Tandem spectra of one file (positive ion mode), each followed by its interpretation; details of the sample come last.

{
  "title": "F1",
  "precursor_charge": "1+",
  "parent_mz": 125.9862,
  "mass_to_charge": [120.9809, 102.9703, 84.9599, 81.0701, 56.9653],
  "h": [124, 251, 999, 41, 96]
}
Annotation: Probably not a sample metabolite as such: calcium adduct ion, CaC3H4NO2+. (p = 0.65). Retention time: 1.2 min.

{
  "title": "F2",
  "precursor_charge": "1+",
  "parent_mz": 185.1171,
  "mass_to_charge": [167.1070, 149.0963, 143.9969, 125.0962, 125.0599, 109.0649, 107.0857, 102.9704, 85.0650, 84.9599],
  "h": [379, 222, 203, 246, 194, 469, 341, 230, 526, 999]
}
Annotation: Ion C10H17O3+, likely [M+H]+ of C10H16O3; structure open. (p = 0.85). Retention time: 1.2 min.
Peak assignments: 167.1070 C10H15O2+ (H2O lost) | 125.0599 C7H9O2+ (C3H8O lost) | 109.0649 C7H9O+ (C3H8O2 lost) | 107.0857 C8H11+ (C2H6O3 lost) | 85.0650 C5H9O+ (C5H8O2 lost)

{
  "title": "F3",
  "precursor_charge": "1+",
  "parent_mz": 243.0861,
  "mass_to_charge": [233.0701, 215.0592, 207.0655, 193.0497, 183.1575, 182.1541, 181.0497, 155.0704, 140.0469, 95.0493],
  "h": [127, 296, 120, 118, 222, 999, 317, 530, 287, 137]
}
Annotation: The ion is C11H15O6+. Much of the strong signal is not assigned to this ion. Retention time: 1.2 min.

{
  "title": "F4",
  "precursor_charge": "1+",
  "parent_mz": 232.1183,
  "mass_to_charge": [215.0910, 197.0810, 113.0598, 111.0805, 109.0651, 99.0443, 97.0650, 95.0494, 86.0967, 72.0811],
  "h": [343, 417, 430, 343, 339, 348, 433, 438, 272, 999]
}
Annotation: Ion formula probably C10H18NO5+. (p = 0.86). Retention time: 1.1 min.
Peak assignments: 215.0910 C10H15O5+ (NH3 lost) | 197.0810 C10H13O4+ (H2O + NH3 lost) | 113.0598 C6H9O2+ (C4H9NO3 lost) | 111.0805 C7H11O+ (C3H7NO4 lost) | 109.0651 C7H9O+ (C3H9NO4 lost) | 99.0443 C5H7O2+ (C5H11NO3 lost) | 97.0650 C6H9O+ (C4H9NO4 lost) | 95.0494 C6H7O+ (C4H11NO4 lost) | 86.0967 C5H12N+ (C5H6O5 lost) | 72.0811 C4H10N+ (C6H8O5 lost)
Possible structures for C10H14O5 [M+NH4]+ (probability): Decarestrictine B, CC1CC2OC2C(O)CC(=O)CC(=O)O1, p=14% | CC1OC(CC(=O)O)C2(C)OC(=O)CC12, p=7% | 3-(3-acetyl-2-methyl-5-oxooxolan-2-yl)propanoic acid, CC(=O)C1CC(=O)OC1(C)CCC(=O)O, p=6% | none of these, p=73%

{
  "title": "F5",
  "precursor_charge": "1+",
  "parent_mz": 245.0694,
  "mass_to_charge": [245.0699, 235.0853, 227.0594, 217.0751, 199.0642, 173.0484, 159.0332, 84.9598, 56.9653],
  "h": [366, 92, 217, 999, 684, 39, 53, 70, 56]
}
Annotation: Reads as metal adduct ion. (p = 0.85). Retention time: 1.0 min.

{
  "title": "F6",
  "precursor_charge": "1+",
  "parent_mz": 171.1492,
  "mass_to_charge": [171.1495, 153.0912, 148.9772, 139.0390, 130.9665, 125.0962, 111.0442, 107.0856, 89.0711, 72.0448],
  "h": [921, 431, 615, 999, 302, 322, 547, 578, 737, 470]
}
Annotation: Ion formula probably C9H19N2O+. This scan alone may not settle the call. Retention time: 1.2 min.

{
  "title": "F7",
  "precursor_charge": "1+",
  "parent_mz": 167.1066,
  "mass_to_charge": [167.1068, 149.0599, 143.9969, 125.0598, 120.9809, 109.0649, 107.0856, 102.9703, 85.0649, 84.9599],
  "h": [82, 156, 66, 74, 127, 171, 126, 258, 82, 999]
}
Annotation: Ion C10H15O2+, likely [M+H]+ of C10H14O2; structure open. Much of the strong signal is not assigned to this ion. Retention time: 1.1 min.

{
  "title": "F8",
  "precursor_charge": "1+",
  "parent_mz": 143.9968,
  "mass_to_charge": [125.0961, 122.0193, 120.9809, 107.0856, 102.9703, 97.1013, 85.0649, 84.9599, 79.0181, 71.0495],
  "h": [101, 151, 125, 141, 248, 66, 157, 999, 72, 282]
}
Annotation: Probably not a sample metabolite as such: calcium adduct ion, CaC3H6NO3+. (p = 0.54). Retention time: 1.1 min.

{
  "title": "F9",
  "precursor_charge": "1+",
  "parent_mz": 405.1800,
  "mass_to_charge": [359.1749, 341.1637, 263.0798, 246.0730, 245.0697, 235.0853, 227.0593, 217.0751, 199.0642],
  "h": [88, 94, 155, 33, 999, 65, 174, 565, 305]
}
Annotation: Ranked ion formulas (unconfirmed): C16H29N4O6S+ (score 0.21, explains 100%). Retention time: 0.9 min.

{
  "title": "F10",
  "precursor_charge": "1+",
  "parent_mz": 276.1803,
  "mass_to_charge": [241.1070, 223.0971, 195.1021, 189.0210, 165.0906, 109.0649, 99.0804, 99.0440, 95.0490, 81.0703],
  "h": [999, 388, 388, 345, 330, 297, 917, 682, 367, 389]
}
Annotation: The ion is C13H26NO5+. This scan alone may not settle the call. (p = 0.96). Retention time: 1.2 min.
Peak assignments: 195.1021 C11H15O3+ (C2H11NO2 lost) | 165.0906 C10H13O2+ (C3H13NO3 lost) | 109.0649 C7H9O+ (C6H17NO4 lost) | 99.0804 C6H11O+ (C7H15NO4 lost) | 99.0440 C5H7O2+ (C8H19NO3 lost) | 95.0490 C6H7O+ (C7H19NO4 lost) | 81.0703 C6H9+ (C7H17NO5 lost)

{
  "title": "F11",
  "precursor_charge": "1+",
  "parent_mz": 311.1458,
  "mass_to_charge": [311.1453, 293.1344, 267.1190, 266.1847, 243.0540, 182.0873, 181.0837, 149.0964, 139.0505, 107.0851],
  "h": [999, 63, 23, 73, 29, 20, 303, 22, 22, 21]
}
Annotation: Ion formula probably C14H24NaO6+. This scan alone may not settle the call. (p = 0.78). Retention time: 1.2 min.
Peak assignments: 311.1453 C14H24NaO6+ (precursor) | 267.1190 C12H20NaO5+ (C2H4O lost) | 181.0837 C8H14NaO3+ (C6H10O3 lost) | 107.0851 C8H11+

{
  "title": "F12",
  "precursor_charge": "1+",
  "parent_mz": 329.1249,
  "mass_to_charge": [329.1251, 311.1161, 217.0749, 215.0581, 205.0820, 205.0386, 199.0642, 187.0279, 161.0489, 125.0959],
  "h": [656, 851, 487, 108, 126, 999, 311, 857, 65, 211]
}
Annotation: Mass differences fit H2O to 311.1161. Retention time: 0.9 min.

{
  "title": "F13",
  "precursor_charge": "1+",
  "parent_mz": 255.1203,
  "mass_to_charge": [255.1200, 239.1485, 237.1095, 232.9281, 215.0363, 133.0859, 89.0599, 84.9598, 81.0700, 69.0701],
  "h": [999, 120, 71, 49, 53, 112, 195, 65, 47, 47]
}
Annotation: Ion C11H20NaO5+, likely [M+Na]+ of C11H20O5; structure open. (p = 0.77). Retention time: 0.9 min.
Peak assignments: 255.1200 C11H20NaO5+ (precursor) | 237.1095 C11H18NaO4+ (H2O lost) | 89.0599 C4H9O2+ (C7H11NaO3 lost) | 81.0700 C6H9+ (C5H11NaO5 lost) | 69.0701 C5H9+ (C6H11NaO5 lost)

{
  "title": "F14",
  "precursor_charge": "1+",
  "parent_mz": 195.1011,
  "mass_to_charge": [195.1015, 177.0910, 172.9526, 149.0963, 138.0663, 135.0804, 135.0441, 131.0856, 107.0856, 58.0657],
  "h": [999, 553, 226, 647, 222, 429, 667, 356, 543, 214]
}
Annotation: Ion C11H15O3+, likely [M+H]+ of C11H14O3; structure open. (p = 0.82). Retention time: 1.2 min.
Peak assignments: 195.1015 C11H15O3+ (precursor) | 177.0910 C11H13O2+ (H2O lost) | 135.0441 C8H7O2+ (C3H8O lost) | 131.0856 C10H11+ (CH2O2 + H2O lost) | 107.0856 C8H11+ (C3H4O3 lost)

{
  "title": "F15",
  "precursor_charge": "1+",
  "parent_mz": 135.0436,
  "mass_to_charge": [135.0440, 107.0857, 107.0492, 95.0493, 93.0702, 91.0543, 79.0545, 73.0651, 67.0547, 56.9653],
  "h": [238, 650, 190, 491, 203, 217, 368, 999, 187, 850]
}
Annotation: Ion formula probably C8H7O2+. Much of the strong signal is not assigned to this ion. Retention time: 1.0 min.

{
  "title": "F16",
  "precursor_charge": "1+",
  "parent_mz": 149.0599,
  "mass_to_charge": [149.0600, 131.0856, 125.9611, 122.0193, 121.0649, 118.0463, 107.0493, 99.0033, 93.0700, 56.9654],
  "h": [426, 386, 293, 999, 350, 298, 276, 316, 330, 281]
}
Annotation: Ion formula probably C9H9O2+. This scan alone may not settle the call. Much of the strong signal is not assigned to this ion. Retention time: 1.0 min.

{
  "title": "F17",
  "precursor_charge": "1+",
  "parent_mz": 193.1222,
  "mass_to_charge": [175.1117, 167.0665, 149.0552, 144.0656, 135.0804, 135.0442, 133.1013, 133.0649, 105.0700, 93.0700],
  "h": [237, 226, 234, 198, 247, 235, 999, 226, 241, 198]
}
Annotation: Ion C12H17O2+, likely [M+H]+ of C12H16O2; structure open. (p = 0.85). Retention time: 1.0 min.
Peak assignments: 175.1117 C12H15O+ (H2O lost) | 135.0442 C8H7O2+ (C4H10 lost) | 133.0649 C9H9O+ (C3H8O lost) | 105.0700 C8H9+ (C4H8O2 lost) | 93.0700 C7H9+ (C5H8O2 lost)

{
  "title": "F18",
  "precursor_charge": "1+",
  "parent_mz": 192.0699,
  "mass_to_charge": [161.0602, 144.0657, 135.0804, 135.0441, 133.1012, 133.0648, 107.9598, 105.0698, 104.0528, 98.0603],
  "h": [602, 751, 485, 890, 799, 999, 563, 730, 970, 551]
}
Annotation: The ion is C7H14NO3S+. This scan alone may not settle the call. Much of the strong signal is not assigned to this ion. Retention time: 1.2 min.

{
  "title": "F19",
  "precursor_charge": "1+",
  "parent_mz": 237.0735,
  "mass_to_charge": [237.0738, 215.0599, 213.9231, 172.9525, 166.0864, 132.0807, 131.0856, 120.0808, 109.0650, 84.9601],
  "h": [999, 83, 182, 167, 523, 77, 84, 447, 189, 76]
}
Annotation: Fragments with one fitting formula: 132.0807 C9H10N+. Retention time: 1.1 min.

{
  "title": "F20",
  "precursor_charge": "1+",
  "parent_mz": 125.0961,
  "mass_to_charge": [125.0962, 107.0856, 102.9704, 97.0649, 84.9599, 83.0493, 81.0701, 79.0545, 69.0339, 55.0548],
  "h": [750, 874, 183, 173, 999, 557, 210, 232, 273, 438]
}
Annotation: Ion C8H13O+, likely [M+H]+ of C8H12O; structure open. (p = 0.76). Retention time: 1.0 min.
Peak assignments: 107.0856 C8H11+ (H2O lost) | 97.0649 C6H9O+ (C2H4 lost) | 83.0493 C5H7O+ (C3H6 lost) | 81.0701 C6H9+ (C2H4O lost) | 79.0545 C6H7+ (C2H6O lost) | 69.0339 C4H5O+ (C4H8 lost) | 55.0548 C4H7+ (C4H6O lost)
Possible structures for C8H12O [M+H]+ (probability): 3,5-Dimethyl-2-cyclohexen-1-one, CC1=CC(=O)CC(C)C1, p=4% | 3,4-dimethylcyclohex-2-en-1-one, CC1=CC(=O)CCC1C, p=4% | 2,5-dimethylcyclohex-2-en-1-one, CC1=CCC(C)CC1=O, p=4% | none of these, p=88%

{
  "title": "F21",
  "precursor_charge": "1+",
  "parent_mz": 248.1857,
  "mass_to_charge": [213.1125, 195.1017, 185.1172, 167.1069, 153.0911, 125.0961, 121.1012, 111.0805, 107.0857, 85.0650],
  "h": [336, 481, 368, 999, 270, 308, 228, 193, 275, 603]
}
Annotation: Ion C12H26NO4+, likely [M+NH4]+ of C12H22O4; structure open. (p = 0.82). Retention time: 1.2 min.
Peak assignments: 185.1172 C10H17O3+ (C2H9NO lost) | 167.1069 C10H15O2+ (C2H11NO2 lost) | 153.0911 C9H13O2+ (C3H13NO2 lost) | 111.0805 C7H11O+ (C5H15NO3 lost) | 107.0857 C8H11+ (C4H15NO4 lost) | 85.0650 C5H9O+ (C7H17NO3 lost)

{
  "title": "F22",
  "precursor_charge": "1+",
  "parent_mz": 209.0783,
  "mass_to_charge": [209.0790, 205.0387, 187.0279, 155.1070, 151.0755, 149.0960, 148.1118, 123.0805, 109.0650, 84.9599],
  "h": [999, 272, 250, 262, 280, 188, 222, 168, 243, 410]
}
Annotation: Not annotated. Retention time: 1.0 min.

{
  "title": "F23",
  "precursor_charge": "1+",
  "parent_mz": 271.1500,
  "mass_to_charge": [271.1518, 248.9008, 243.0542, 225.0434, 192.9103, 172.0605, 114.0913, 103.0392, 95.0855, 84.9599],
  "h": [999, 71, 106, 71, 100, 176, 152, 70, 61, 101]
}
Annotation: Ion formula probably C12H24NaO5+. This scan alone may not settle the call. Retention time: 1.1 min.

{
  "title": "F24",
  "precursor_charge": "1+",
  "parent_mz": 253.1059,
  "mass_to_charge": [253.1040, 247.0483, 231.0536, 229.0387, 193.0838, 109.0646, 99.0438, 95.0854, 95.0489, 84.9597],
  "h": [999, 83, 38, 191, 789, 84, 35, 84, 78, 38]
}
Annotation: Ion formula probably C11H18NaO5+. (p = 0.74). Retention time: 1.2 min.
Peak assignments: 253.1040 C11H18NaO5+ (precursor) | 193.0838 C9H14NaO3+ (C2H4O2 lost) | 109.0646 C7H9O+ (C4H9NaO4 lost) | 99.0438 C5H7O2+ (C6H11NaO3 lost) | 95.0854 C7H11+ (C4H7NaO5 lost) | 95.0489 C6H7O+ (C5H11NaO4 lost)

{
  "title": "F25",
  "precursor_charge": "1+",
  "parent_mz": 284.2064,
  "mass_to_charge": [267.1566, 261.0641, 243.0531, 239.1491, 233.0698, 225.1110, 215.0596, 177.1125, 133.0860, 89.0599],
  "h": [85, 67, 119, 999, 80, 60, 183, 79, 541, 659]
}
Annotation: Ion C12H30NO6+, likely [M+NH4]+ of C12H26O6; structure open. Class: Organooxygen compounds. (p = 0.85). Retention time: 1.1 min.
Peak assignments: 239.1491 C10H23O6+ (C2H7N lost) | 89.0599 C4H9O2+ (C8H21NO4 lost)
Possible structures for C12H26O6 [M+NH4]+ (probability): 3,6,9,12,15-Pentaoxaheptadecan-1-ol, CCOCCOCCOCCOCCOCCO, p=30% | none of these, p=70%

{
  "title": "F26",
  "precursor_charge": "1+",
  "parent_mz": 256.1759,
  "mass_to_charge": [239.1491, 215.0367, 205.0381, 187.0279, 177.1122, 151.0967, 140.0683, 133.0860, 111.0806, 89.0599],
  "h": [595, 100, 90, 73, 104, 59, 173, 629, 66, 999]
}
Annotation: Likely pentaethylene glycol, OCCOCCOCCOCCOCCO (C10H22O6, [M+NH4]+). Class: Organooxygen compounds. (p = 0.79). Retention time: 0.9 min.
Peak assignments: 239.1491 C10H23O6+ (NH3 lost) | 177.1122 C8H17O4+ (piece *CCOCCOCCOCCO) | 151.0967 C6H15O4+ (piece *OCCOCCOCCO) | 111.0806 C7H11O+ (C3H15NO5 lost) | 89.0599 C4H9O2+ (piece *CCOCCO)
Possible structures for C10H22O6 [M+NH4]+ (probability): pentaethylene glycol, OCCOCCOCCOCCOCCO, p=79% | none of these, p=21%

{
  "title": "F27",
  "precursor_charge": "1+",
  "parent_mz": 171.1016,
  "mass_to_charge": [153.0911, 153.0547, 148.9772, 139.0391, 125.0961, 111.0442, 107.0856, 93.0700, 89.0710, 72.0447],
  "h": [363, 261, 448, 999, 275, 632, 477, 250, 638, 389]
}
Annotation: Ion C9H15O3+, likely [M+H]+ of C9H14O3; structure open. (p = 0.86). Retention time: 1.1 min.
Peak assignments: 153.0911 C9H13O2+ (H2O lost) | 111.0442 C6H7O2+ (C3H8O lost) | 107.0856 C8H11+ (CH2O2 + H2O lost) | 93.0700 C7H9+ (C2H6O3 lost)
Possible structures for C9H14O3 [M+H]+ (probability): 4-hydroxybut-2-enyl 2-methylbut-2-enoate, CC=C(C)C(=O)OCC=CCO, p=13% | none of these, p=87%

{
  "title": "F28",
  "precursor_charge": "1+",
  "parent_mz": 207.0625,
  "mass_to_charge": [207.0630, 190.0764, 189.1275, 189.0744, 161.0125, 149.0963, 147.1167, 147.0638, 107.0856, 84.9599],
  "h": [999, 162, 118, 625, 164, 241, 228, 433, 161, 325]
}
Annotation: The ion is C9H12NaO4+. This ion alone may not settle the call. Much of the strong signal is not assigned to this ion. Retention time: 1.0 min.

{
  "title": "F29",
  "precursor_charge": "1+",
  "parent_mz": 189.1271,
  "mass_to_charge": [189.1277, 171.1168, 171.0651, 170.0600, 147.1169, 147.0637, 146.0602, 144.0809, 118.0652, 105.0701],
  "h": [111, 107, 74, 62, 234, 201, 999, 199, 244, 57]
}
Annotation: The ion is C13H17O+. This scan alone may not settle the call. Much of the strong signal is not assigned to this ion. Retention time: 1.1 min.

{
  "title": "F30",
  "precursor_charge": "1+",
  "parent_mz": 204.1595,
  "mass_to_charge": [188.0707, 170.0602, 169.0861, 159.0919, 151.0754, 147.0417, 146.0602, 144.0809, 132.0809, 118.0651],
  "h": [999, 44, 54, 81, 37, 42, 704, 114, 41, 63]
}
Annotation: The ion is C10H22NO3+. This scan alone may not settle the call. Much of the strong signal is not assigned to this ion. Retention time: 1.1 min.

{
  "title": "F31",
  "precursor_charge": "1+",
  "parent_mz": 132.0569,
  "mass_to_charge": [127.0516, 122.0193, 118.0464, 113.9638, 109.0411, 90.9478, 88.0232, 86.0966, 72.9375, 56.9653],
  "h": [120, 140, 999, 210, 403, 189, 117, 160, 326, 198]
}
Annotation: No annotation. Retention time: 0.9 min.

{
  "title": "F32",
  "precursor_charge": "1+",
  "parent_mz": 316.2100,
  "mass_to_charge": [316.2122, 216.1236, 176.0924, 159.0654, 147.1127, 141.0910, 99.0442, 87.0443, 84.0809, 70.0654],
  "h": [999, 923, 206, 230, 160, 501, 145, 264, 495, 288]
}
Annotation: Ion C16H30NO5+, likely [M+H]+ of C16H29NO5; structure open. (p = 0.75). Retention time: 1.1 min.
Peak assignments: 316.2122 C16H30NO5+ (precursor) | 216.1236 C10H18NO4+ (C6H12O lost) | 176.0924 C7H14NO4+ (C9H16O lost) | 159.0654 C7H11O4+ (C9H19NO lost) | 141.0910 C8H13O2+ (C8H17NO3 lost) | 99.0442 C5H7O2+ | 87.0443 C4H7O2+ | 84.0809 C5H10N+ | 70.0654 C4H8N+

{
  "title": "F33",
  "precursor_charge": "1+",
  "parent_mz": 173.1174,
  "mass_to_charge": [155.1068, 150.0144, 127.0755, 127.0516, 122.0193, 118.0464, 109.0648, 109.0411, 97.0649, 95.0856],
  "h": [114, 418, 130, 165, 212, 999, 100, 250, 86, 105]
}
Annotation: Ion C9H17O3+, likely [M+H]+ of C9H16O3; structure open. Much of the strong signal is not assigned to this ion. Retention time: 0.9 min.

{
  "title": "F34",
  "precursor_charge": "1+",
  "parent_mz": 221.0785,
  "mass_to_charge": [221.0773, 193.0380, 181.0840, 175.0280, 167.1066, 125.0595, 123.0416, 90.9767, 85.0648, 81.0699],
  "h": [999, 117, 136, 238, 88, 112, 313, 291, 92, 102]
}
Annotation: Ion C10H14NaO4+, likely [M+Na]+ of C10H14O4; structure open. This ion alone may not settle the call. (p = 0.81). Retention time: 1.1 min.
Peak assignments: 221.0773 C10H14NaO4+ (precursor) | 125.0595 C7H9O2+ (C3H5NaO2 lost) | 123.0416 C5H8NaO2+ (C5H6O2 lost) | 85.0648 C5H9O+ (C5H5NaO3 lost) | 81.0699 C6H9+ (C4H5NaO4 lost)

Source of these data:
Organism: Homo sapiens
Instrument: Q Exactive
Clinical group: healthy
Extract: ethanol-water (9:1)
Method: C18 positive ESI, Q Exactive
Material: nasal cavity
Data set: Amerindians UrbanizationGradient
